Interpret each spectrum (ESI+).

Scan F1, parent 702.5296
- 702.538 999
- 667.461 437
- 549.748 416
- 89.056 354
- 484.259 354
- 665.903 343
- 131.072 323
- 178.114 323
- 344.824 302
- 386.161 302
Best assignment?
Tentative composition C35H76NO12+. A better scan would help confirm this. Much of the strong signal is not assigned to this ion. Eluted at 6.8 min.

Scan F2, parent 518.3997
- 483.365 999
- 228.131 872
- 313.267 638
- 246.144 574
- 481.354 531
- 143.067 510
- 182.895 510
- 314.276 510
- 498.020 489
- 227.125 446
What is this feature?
Tentative composition C28H56NO7+. A better scan would help confirm this. Much of the strong signal is not assigned to this ion. Eluted at 7.8 min.

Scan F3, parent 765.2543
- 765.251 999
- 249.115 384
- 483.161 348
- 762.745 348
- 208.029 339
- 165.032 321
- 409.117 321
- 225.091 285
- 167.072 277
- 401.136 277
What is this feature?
Tentative composition C34H46NaO18+. A better scan would help confirm this. Eluted at 2.7 min.
Assigned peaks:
- 167.072: C9H11O3+
- 765.251: C34H46NaO18+ (precursor)

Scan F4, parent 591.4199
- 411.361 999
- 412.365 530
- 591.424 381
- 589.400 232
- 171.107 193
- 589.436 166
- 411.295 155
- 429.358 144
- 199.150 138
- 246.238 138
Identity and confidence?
Tentative composition C35H59O7+. A better scan would help confirm this. Eluted at 7.2 min.

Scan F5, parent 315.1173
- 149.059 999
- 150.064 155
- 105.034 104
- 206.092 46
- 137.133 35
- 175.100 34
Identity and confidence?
Candidate ion formulas, none certain: C13H19N2O7+ 0.16. Eluted at 5.4 min.

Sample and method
Instrument: maXis
This injection: method: reverse phase C18, positive ESI, Maxis Impact II; run type: blank
Study: Lululemon clothes study
Repository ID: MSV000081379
